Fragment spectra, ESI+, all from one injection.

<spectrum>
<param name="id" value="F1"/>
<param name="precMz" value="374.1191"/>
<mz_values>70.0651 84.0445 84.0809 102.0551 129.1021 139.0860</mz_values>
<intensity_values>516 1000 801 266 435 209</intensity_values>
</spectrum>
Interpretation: Candidate ion formulas, none certain: C14H20N3O9+ 0.92. If right, neutral C14H19N3O9, [M+H]+. Under C14H20N3O9+: fragment formulas: 139.0860 C7H11N2O+, 129.1021 C6H13N2O+, 102.0551 C4H8NO2+, 84.0809 C5H10N+, 84.0445 C4H6NO+, 70.0651 C4H8N+. The spectrum may be mixed. Retention 12.3 min. CE 50.

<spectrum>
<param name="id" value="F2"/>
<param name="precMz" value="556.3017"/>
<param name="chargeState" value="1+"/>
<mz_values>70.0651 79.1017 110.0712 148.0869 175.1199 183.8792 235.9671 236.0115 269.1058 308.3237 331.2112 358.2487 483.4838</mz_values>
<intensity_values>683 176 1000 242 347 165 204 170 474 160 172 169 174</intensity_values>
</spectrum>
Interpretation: Fragments with one fitting formula: 148.0869 C8H10N3+, 110.0712 C5H8N3+, 70.0651 C4H8N+. Commonly read as 110.0712 (histidine immonium), 70.0651 (proline immonium), though other structures fit. Retention 12.4 min. CE 50.

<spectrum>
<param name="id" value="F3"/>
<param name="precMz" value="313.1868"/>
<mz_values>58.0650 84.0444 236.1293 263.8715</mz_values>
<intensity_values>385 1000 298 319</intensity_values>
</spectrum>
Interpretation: Best ion formula, uncertain: C14H25N4O4+. Confidence 0.71. Retention 13.1 min. CE 50.
Assigned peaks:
m/z 58.0650 C3H8N+
m/z 84.0444 C4H6NO+

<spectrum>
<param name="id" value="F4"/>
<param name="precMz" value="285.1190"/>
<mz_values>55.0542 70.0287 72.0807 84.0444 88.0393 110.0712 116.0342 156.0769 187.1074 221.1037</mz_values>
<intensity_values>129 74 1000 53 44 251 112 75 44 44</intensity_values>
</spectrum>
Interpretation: Best ion formula, uncertain: C11H17N4O5+. Confidence 0.61. The spectrum may be mixed. Retention 13.1 min. CE 50.
Assigned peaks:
m/z 55.0542 C4H7+
m/z 70.0287 C3H4NO+
m/z 72.0807 C4H10N+
m/z 84.0444 C4H6NO+
m/z 88.0393 C3H6NO2+
m/z 110.0712 C5H8N3+
m/z 116.0342 C4H6NO3+
m/z 156.0769 C6H10N3O2+
m/z 187.1074 C8H15N2O3+ loss of C3H2N2O2
m/z 221.1037 C10H13N4O2+ loss of CH2O2 + H2O

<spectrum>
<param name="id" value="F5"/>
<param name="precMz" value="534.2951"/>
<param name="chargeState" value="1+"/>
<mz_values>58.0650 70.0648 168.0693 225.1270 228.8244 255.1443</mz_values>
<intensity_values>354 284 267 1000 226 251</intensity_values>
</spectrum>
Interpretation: Candidate ion formulas, none certain: C24H50KNO7P+ 0.51. If right, neutral C24H50NO7P, [M+K]+. Under C24H50KNO7P+: fragments: 225.1270 C16H17O+, 70.0648 C4H8N+, 58.0650 C3H8N+. Retention 13.2 min. CE 50.

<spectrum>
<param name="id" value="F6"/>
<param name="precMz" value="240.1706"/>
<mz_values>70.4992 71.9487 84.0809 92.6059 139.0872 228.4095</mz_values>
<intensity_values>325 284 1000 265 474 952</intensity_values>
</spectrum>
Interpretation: Best ion formula, uncertain: C12H22N3O2+. Much of the strong signal is not assigned to this ion. Retention 13.3 min. CE 50.

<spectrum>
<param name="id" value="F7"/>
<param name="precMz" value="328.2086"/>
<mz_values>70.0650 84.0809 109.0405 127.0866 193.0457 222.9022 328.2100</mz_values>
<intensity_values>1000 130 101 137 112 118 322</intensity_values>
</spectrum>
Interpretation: Fragments with one fitting formula: 127.0866 C6H11N2O+, 84.0809 C5H10N+, 70.0650 C4H8N+. Commonly read as 70.0650 (proline immonium), though other structures fit. Candidate ion formulas, none certain: C21H30NS+ 0.18. Retention 13.4 min. CE 50.

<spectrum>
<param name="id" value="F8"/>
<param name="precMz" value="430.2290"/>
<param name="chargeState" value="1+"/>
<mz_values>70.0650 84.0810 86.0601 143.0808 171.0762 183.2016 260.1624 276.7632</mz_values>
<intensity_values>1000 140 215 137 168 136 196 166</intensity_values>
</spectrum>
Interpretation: Fragments with one fitting formula: 171.0762 C7H11N2O3+, 86.0601 C4H8NO+, 84.0810 C5H10N+, 70.0650 C4H8N+. Commonly read as 70.0650 (proline immonium), though other structures fit. Retention 13.5 min. CE 50.

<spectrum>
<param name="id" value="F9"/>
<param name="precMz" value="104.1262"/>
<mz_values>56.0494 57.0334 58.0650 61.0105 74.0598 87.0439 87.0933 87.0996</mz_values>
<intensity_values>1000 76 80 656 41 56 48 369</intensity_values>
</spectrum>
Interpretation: The ion is C5H15N2+. What was isolated is the M+1 isotope of that ion. The spectrum may be mixed. Retention 13.6 min. CE 50.

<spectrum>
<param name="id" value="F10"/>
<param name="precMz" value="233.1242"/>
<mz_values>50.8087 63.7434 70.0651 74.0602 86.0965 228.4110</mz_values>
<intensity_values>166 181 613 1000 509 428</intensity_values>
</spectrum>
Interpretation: The ion is C8H17N4O4+. Confidence 0.91. The spectrum may be mixed. Retention 13.6 min. CE 50.
Assigned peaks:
m/z 70.0651 C4H8N+
m/z 74.0602 C3H8NO+
m/z 86.0965 C5H12N+

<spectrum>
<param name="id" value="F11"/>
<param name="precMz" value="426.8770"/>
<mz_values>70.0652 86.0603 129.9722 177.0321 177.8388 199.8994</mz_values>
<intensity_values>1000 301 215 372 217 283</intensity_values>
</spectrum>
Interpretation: Fragments with one fitting formula: 86.0603 C4H8NO+, 70.0652 C4H8N+. Commonly read as 70.0652 (proline immonium), though other structures fit. Retention 14.7 min. CE 50.

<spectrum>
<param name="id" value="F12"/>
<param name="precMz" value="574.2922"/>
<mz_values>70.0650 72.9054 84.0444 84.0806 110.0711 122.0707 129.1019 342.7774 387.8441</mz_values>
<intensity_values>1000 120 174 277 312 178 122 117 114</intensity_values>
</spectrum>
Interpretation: Likely formula C25H36N10O6 ([M+H]+, ion C25H37N10O6+). What was isolated is the M+1 isotope of that ion. Confidence 0.82. The spectrum may be mixed. Retention 14.9 min. CE 50.

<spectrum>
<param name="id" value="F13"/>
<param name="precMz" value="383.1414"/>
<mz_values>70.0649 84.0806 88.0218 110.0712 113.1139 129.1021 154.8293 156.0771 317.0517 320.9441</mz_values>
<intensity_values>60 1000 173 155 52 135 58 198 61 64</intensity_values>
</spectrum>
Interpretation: Fragments with one fitting formula: 156.0771 C6H10N3O2+, 129.1021 C6H13N2O+, 110.0712 C5H8N3+, 84.0806 C5H10N+, 70.0649 C4H8N+. Commonly read as 110.0712 (histidine immonium), 84.0806 (lysine or pipecolate immonium), though other structures fit. Retention 15.6 min. CE 50.

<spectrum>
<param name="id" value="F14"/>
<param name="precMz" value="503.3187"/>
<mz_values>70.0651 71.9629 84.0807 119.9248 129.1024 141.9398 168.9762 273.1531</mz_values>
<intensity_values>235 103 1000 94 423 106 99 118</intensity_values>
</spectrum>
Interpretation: Fragments with one fitting formula: 129.1024 C6H13N2O+, 84.0807 C5H10N+, 70.0651 C4H8N+. Commonly read as 84.0807 (lysine or pipecolate immonium), 70.0651 (proline immonium), though other structures fit. Retention 16.4 min. CE 50.

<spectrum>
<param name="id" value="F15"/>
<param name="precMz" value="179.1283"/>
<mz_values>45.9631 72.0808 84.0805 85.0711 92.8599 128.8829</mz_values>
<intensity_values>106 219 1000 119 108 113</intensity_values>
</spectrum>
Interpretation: Fragments with one fitting formula: 84.0805 C5H10N+, 72.0808 C4H10N+. Commonly read as 84.0805 (lysine or pipecolate immonium), though other structures fit. Retention 16.6 min. CE 50.

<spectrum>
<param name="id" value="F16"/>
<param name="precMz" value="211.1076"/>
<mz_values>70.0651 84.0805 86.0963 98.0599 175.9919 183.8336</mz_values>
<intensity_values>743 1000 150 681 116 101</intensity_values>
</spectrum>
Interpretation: Likely formula C10H14N2O3 ([M+H]+, ion C10H15N2O3+). Confidence 0.70. The spectrum may be mixed. Retention 17.6 min. CE 50.
Assigned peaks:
m/z 70.0651 C4H8N+
m/z 84.0805 C5H10N+
m/z 86.0963 C5H12N+
m/z 98.0599 C5H8NO+

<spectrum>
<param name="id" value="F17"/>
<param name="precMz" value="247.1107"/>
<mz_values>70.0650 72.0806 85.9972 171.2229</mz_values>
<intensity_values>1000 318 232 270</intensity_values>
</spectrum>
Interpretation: Best ion formula, uncertain: C10H19N2O3S+. Confidence 0.51. Retention 19.9 min. CE 50.
Assigned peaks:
m/z 70.0650 C4H8N+
m/z 72.0806 C4H10N+

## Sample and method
Source: Escherichia coli
MS platform: Thermo Orbitrap Exploris 240
Sample metadata: strain: clinical isolate; treatment: untreated growth control; material: culture supernatant; time: 4 h
Study: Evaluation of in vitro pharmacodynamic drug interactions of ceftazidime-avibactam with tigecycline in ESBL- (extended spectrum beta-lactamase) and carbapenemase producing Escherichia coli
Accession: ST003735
